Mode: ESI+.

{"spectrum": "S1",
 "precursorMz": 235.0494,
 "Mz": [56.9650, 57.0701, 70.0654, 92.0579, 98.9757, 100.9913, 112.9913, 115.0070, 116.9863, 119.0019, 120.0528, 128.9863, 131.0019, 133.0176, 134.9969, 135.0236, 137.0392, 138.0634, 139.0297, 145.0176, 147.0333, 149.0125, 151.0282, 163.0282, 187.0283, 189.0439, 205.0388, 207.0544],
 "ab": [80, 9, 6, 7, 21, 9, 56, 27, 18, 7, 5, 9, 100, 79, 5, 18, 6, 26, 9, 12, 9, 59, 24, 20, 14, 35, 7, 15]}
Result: Losses from the precursor: CO to 207.0544, CH2O2 to 189.0439. By mass alone: 70.0654 C4H8N+, 57.0701 C4H9+. Energy setting: 40.

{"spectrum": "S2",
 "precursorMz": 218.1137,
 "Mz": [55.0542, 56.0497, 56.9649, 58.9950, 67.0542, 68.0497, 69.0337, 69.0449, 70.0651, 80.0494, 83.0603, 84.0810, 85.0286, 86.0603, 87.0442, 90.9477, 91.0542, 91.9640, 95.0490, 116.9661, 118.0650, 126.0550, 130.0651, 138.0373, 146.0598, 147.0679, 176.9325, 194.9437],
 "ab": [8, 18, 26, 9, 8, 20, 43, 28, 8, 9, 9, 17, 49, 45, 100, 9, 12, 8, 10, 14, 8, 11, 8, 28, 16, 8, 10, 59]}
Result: Ion formula probably C8H16N3O4+. Energy setting: 60.

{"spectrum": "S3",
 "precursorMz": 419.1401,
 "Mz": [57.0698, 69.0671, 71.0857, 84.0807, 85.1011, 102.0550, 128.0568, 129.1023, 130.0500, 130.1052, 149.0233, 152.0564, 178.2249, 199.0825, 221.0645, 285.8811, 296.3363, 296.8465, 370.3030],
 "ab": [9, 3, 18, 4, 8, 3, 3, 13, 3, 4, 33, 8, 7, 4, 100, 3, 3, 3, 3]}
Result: By mass alone: 149.0233 C8H5O3+, 129.1023 C6H13N2O+, 85.1011 C6H13+, 71.0857 C5H11+, 57.0698 C4H9+. Energy setting: 30.

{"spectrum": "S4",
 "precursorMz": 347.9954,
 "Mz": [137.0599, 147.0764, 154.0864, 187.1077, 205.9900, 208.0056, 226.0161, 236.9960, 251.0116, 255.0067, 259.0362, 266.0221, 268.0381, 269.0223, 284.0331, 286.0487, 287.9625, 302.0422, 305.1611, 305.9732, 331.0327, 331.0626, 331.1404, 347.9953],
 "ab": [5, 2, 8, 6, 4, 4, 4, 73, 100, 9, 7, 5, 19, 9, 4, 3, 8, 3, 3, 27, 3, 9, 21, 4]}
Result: Losses from the precursor: SO3 to 268.0381. Energy setting: 20.

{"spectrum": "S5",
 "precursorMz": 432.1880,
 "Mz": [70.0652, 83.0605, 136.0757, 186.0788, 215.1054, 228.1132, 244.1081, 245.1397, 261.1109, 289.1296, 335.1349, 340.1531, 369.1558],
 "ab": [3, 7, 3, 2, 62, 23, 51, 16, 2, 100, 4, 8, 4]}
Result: Likely formula C20H25N5O6 ([M+H]+, ion C20H26N5O6+). Likely class: Carboxylic acids and derivatives. Energy setting: 50.

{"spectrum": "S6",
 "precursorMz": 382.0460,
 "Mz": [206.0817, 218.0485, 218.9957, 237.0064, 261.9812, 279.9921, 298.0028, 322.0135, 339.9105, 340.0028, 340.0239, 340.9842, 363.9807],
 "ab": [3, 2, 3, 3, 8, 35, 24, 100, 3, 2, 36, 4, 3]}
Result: Unassigned. Energy setting: 15.

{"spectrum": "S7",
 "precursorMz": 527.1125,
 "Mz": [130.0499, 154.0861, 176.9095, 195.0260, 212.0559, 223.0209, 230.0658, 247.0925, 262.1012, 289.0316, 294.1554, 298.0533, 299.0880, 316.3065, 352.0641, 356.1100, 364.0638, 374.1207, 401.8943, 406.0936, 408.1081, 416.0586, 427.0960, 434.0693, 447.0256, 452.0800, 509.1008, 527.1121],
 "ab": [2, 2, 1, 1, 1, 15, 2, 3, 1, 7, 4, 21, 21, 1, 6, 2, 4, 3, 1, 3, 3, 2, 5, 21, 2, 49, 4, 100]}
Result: Losses from the precursor: C2H5NO2 to 452.0800. Formula candidates: C25H23N2O9S+ (94% of fragment height). Energy setting: 15.

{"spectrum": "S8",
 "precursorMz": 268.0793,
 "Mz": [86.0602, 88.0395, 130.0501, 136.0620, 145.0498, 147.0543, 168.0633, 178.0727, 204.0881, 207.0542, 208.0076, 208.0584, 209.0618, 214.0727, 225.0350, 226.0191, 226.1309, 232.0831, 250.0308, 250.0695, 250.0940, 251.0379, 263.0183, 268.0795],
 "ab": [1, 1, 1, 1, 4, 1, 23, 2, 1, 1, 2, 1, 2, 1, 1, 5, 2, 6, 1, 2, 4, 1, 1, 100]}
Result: Ion formula probably C10H15NNaO6+. Energy setting: 20.

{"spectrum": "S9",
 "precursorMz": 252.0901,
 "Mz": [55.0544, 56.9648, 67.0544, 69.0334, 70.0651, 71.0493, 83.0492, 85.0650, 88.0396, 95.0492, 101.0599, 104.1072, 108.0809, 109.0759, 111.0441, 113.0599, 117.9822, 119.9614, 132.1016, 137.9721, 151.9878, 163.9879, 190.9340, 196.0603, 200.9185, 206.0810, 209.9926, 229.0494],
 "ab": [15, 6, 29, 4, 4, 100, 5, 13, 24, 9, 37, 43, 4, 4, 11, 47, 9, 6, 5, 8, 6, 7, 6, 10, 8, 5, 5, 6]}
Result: Likely formula C9H17NO5S ([M+H]+, ion C9H18NO5S+). Energy setting: 40.

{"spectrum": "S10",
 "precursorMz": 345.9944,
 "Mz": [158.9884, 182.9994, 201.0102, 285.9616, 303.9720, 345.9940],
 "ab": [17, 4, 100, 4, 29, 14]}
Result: Formula candidates: C16H7Cl2FN3O+ (58% of fragment height). Energy setting: 20.

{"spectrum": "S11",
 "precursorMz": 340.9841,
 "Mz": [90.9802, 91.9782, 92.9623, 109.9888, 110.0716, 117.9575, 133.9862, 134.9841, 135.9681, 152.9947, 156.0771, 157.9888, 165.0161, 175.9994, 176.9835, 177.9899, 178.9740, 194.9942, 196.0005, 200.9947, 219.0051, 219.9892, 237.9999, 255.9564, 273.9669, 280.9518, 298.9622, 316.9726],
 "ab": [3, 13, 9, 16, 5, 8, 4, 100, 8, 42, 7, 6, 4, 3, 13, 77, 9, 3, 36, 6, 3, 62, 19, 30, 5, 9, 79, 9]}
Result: By mass alone: 110.0716 C5H8N3+. Energy setting: 25.

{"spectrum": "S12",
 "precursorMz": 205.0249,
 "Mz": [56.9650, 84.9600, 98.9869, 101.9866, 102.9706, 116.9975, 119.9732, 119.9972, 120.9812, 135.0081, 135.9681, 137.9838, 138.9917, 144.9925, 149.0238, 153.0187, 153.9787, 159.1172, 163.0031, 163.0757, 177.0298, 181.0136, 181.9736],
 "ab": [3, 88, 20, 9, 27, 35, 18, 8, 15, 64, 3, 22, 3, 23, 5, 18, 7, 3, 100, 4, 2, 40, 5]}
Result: Probably not a sample metabolite as such: calcium adduct ion, CaC3H9N4O4+. Energy setting: 25.

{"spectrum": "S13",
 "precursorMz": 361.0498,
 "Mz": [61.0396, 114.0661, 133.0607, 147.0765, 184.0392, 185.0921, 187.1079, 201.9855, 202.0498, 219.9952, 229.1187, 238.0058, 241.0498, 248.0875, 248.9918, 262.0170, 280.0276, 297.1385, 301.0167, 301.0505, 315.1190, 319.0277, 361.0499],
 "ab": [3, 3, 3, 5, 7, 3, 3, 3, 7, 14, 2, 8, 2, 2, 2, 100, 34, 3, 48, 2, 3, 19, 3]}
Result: By mass alone: 147.0765 C5H11N2O3+. Formula candidates: C16H13N2O6S+ (69% of fragment height). Energy setting: 20.

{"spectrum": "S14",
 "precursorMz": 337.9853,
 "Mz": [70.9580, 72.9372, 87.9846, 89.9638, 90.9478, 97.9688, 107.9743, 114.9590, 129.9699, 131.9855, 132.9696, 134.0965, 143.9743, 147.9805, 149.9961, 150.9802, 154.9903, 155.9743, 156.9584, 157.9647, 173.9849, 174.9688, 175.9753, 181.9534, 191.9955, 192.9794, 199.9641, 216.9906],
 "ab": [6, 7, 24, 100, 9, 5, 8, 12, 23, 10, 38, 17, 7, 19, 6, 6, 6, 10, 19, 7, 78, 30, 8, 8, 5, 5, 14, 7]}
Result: Reads as inorganic or metal-containing ion. Energy setting: 50.

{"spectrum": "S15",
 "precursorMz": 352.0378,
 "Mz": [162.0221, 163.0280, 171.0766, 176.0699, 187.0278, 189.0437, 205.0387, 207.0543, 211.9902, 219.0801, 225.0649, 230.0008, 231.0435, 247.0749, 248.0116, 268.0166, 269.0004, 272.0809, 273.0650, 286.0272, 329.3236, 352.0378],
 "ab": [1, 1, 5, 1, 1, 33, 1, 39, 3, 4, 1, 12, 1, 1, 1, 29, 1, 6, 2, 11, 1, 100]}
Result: Losses from the precursor: SO3 to 272.0809. Energy setting: 20.

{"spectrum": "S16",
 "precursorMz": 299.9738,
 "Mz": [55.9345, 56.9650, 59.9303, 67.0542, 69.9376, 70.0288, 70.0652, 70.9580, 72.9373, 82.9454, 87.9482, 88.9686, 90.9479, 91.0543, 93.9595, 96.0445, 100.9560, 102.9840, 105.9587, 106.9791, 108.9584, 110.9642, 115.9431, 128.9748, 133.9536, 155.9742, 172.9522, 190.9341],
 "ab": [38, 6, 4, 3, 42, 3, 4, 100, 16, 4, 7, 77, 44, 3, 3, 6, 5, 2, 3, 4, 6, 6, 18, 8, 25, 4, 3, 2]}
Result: Reads as inorganic or metal-containing ion. Energy setting: 80.

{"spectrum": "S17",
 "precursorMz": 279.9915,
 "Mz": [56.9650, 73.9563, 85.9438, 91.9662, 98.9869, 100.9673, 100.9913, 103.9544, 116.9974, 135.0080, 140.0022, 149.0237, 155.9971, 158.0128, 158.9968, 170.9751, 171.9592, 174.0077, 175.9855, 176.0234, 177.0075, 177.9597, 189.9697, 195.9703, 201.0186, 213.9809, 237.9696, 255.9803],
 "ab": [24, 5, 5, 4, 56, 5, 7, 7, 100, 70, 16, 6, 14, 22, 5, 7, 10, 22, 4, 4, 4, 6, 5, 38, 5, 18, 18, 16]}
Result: Reads as inorganic or metal-containing ion. Energy setting: 40.

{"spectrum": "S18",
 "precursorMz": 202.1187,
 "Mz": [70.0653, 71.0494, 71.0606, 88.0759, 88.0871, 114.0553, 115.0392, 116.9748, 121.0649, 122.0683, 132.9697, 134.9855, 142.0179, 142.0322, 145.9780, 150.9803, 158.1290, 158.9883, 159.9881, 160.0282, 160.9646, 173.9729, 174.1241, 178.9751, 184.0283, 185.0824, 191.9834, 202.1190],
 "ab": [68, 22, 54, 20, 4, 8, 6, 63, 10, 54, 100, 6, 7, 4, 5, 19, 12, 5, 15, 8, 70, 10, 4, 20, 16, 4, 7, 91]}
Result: Losses from the precursor: CO2 to 158.1290. Ion formula probably C8H16N3O3+. The call may need more than this one scan. Energy setting: 20.

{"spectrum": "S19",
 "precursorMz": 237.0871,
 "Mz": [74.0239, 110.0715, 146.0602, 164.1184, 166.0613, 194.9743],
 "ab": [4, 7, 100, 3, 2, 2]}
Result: [M+H]+ of C11H12N2O4; a weak lead is 3-(3-hydroxy-2-oxo-2,3-dihydro-1H-indol-3-yl)-alanine, NC(CC1(O)C(=O)Nc2ccccc21)C(=O)O or something close to it. Energy setting: 30.
Candidates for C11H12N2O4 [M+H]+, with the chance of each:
- 3-(3-hydroxy-2-oxo-2,3-dihydro-1H-indol-3-yl)-alanine, NC(CC1(O)C(=O)Nc2ccccc21)C(=O)O: 40%
- none of these: 60%

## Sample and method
Organism listed for the study: Homo sapiens
Data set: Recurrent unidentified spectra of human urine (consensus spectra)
